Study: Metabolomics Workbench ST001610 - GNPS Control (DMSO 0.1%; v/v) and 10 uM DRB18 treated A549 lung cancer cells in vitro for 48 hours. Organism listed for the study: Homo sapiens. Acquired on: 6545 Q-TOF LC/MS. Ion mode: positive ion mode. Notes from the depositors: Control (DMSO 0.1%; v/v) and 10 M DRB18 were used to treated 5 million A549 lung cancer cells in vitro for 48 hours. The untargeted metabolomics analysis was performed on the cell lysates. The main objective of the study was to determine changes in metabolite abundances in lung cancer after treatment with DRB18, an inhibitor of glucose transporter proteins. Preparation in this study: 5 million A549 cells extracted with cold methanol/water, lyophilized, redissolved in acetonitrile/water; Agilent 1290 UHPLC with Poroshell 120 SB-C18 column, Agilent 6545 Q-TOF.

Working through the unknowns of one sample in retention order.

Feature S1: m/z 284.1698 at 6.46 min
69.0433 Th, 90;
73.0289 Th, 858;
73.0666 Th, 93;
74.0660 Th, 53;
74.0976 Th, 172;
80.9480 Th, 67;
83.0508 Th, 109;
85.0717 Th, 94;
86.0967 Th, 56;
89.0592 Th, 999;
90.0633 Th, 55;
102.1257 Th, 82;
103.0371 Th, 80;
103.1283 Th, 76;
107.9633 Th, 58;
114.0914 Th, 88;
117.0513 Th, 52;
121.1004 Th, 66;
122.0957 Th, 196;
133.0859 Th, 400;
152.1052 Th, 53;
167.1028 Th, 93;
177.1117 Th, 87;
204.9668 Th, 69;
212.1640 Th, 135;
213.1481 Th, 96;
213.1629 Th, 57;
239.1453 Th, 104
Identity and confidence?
Fragments with one fitting formula: 133.0859 C6H13O3+, 114.0914 C6H12NO+, 89.0592 C4H9O2+, 86.0967 C5H12N+, 73.0289 C3H5O2+. Ranked ion formulas (unconfirmed): C11H26NO7+ 0.22. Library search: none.

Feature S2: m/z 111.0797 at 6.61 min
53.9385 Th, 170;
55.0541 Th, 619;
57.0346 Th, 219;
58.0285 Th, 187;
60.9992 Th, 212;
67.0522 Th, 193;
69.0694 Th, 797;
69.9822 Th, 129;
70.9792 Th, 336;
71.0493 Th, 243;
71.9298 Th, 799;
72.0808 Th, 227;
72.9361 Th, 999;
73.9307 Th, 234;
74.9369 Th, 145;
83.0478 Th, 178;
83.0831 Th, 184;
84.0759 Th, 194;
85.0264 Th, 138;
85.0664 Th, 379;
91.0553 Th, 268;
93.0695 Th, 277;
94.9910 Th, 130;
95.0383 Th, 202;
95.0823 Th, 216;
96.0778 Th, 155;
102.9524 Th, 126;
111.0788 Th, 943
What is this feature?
Losses from the precursor: H2O to 93.0695, CO to 83.0831, C2H4 to 83.0478, C2H2O to 69.0694. Fragments with one fitting formula: 93.0695 C7H9+, 71.0493 C4H7O+, 69.0694 C5H9+, 55.0541 C4H7+. Formula: undetermined. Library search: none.

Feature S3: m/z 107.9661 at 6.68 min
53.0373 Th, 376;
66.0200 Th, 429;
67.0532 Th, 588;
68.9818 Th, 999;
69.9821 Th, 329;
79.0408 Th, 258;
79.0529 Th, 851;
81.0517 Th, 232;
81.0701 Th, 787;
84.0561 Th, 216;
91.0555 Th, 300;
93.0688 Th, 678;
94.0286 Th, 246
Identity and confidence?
Formula: undetermined. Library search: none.

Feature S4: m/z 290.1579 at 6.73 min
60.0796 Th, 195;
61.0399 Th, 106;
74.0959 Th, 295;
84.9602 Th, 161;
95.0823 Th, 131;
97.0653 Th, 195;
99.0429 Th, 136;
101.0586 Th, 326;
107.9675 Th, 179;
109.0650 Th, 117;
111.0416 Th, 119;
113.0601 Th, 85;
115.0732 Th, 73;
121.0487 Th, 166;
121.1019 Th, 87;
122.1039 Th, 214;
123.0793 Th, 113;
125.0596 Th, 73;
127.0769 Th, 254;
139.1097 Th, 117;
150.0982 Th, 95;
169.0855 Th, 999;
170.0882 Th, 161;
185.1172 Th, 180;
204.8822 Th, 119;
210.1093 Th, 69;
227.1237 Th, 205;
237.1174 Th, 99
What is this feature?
Fragments with one fitting formula: 125.0596 C7H9O2+, 109.0650 C7H9O+, 97.0653 C6H9O+, 74.0959 C4H12N+, 60.0796 C3H10N+. Formula: undetermined. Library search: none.

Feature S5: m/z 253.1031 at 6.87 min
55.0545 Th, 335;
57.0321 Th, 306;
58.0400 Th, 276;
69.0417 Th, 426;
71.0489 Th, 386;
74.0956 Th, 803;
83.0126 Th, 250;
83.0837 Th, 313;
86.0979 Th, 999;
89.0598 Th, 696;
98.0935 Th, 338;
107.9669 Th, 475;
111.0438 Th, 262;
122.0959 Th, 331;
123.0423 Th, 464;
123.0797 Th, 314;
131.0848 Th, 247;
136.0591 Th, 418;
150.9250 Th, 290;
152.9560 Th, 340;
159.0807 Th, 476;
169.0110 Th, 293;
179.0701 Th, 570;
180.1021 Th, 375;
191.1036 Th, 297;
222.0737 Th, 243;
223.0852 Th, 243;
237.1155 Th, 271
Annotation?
Fragments with one fitting formula: 89.0598 C4H9O2+, 83.0126 C4H3O2+, 55.0545 C4H7+. Formula: undetermined. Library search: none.

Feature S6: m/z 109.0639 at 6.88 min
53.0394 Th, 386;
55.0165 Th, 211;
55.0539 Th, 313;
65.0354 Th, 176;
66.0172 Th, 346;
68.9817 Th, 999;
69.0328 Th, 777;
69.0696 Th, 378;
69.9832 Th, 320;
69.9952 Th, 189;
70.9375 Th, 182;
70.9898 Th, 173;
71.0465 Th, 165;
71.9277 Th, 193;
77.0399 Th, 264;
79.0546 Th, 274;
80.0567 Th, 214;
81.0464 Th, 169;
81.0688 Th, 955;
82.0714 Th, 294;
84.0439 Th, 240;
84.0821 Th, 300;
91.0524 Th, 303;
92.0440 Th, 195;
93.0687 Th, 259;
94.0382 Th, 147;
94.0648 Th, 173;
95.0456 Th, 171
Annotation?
Losses from the precursor: H2O to 91.0524, CO to 81.0688. Fragments with one fitting formula: 81.0688 C6H9+, 79.0546 C6H7+, 69.0696 C5H9+, 55.0539 C4H7+, 53.0394 C4H5+. Formula: undetermined. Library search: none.

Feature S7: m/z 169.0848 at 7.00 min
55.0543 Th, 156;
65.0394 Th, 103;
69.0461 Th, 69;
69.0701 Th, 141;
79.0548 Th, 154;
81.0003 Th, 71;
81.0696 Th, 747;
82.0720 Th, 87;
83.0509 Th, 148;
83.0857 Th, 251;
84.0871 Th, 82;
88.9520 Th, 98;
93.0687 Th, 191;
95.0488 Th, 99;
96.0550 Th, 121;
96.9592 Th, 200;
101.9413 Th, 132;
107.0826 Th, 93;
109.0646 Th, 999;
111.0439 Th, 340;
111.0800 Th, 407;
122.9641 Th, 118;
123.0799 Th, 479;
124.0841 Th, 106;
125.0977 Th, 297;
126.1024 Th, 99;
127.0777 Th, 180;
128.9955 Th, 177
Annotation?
Fragments with one fitting formula: 96.0550 C4H6N3+, 83.0857 C6H11+, 81.0696 C6H9+, 79.0548 C6H7+, 69.0701 C5H9+, 65.0394 C5H5+, 55.0543 C4H7+. Formula: undetermined. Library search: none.

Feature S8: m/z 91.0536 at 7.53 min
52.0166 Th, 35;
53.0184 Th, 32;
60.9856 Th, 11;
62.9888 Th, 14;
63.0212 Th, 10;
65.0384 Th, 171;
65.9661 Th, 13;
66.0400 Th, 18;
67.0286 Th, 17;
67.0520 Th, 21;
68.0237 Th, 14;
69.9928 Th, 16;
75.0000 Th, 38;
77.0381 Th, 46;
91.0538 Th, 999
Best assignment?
Fragments with one fitting formula: 77.0381 C6H5+, 65.0384 C5H5+. Formula: undetermined. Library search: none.

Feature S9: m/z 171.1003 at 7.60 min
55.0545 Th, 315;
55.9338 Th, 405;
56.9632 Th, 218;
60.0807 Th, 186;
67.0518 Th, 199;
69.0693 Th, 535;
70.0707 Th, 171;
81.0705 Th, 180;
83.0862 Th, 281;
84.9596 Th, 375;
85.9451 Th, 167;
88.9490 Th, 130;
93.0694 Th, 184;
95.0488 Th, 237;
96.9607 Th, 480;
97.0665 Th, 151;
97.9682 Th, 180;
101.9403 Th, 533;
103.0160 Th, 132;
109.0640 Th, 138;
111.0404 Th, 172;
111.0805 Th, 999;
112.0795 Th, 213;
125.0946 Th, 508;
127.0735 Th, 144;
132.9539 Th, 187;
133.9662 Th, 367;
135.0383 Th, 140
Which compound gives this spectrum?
Losses from the precursor: CH2O2 to 125.0946. Fragments with one fitting formula: 111.0805 C7H11O+, 93.0694 C7H9+, 83.0862 C6H11+, 81.0705 C6H9+, 69.0693 C5H9+, 60.0807 C3H10N+, 55.0545 C4H7+. Formula: undetermined. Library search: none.

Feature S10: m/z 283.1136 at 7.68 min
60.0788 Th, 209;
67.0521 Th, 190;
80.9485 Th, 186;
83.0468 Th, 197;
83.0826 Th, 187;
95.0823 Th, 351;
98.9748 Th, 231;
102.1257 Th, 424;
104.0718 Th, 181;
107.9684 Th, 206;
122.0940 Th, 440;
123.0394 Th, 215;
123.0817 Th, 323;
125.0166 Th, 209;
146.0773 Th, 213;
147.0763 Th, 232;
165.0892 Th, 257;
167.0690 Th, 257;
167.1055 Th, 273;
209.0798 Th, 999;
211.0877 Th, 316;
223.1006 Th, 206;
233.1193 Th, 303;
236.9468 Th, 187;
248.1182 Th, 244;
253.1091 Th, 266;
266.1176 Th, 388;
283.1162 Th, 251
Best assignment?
Formula: undetermined. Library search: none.

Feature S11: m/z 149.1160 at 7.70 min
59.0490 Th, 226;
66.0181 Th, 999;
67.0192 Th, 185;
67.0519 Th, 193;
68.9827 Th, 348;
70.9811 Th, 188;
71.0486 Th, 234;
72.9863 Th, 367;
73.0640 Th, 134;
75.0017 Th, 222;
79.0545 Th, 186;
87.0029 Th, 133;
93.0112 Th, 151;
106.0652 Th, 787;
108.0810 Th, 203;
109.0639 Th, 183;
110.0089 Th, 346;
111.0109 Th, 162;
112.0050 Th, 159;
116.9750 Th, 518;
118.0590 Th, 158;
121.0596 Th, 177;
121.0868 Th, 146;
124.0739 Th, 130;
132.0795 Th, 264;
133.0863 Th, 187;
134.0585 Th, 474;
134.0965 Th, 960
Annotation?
Fragments with one fitting formula: 133.0863 C6H13O3+, 59.0490 C3H7O+. Formula: undetermined. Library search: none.

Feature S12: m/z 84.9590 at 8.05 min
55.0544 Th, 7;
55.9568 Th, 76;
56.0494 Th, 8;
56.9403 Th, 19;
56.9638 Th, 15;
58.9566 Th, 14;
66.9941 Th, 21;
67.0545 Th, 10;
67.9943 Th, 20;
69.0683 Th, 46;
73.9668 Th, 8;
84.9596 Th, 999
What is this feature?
Losses from the precursor: CO to 56.9638. Formula: undetermined. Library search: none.

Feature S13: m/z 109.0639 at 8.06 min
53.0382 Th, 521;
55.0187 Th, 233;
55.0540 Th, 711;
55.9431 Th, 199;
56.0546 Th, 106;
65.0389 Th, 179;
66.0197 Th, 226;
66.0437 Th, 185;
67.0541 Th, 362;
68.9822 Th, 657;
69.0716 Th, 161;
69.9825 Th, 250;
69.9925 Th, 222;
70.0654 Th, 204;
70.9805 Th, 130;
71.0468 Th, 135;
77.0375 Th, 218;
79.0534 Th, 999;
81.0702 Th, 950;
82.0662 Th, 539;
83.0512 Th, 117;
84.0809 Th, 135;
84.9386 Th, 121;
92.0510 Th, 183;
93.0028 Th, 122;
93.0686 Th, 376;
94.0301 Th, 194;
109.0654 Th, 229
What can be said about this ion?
Losses from the precursor: CH2O to 79.0534, CH4O to 77.0375. Fragments with one fitting formula: 81.0702 C6H9+, 79.0534 C6H7+, 67.0541 C5H7+, 65.0389 C5H5+, 55.0540 C4H7+, 55.0187 C3H3O+, 53.0382 C4H5+. Formula: undetermined. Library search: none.

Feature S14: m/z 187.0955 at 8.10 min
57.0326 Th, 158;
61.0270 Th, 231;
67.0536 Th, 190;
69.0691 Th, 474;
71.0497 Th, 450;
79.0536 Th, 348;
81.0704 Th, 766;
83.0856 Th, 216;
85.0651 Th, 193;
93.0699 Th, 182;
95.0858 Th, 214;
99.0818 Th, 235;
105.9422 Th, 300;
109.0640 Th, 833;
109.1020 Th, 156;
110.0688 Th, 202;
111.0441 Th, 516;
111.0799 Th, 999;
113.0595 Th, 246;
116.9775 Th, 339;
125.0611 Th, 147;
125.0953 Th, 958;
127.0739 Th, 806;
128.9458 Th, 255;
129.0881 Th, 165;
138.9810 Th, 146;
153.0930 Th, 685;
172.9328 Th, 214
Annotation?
Losses from the precursor: C2H4O2 to 127.0739. Fragments with one fitting formula: 111.0441 C6H7O2+, 95.0858 C7H11+, 93.0699 C7H9+, 85.0651 C5H9O+, 83.0856 C6H11+, 81.0704 C6H9+, 79.0536 C6H7+, 71.0497 C4H7O+, 69.0691 C5H9+, 67.0536 C5H7+, 57.0326 C3H5O+. Formula: undetermined. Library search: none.

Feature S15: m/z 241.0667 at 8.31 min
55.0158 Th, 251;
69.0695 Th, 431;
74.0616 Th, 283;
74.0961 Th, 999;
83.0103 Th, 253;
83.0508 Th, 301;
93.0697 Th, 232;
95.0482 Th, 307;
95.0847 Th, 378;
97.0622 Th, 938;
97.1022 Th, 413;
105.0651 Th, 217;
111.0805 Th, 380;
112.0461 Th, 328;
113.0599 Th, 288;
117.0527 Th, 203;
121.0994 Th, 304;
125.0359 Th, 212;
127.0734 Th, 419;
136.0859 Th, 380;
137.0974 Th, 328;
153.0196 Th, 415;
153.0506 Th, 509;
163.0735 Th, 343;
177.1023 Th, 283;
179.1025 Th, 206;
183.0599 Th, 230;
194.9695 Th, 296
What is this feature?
Fragments with one fitting formula: 113.0599 C6H9O2+, 111.0805 C7H11O+, 105.0651 C3H9N2O2+, 69.0695 C5H9+. Formula: undetermined. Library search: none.
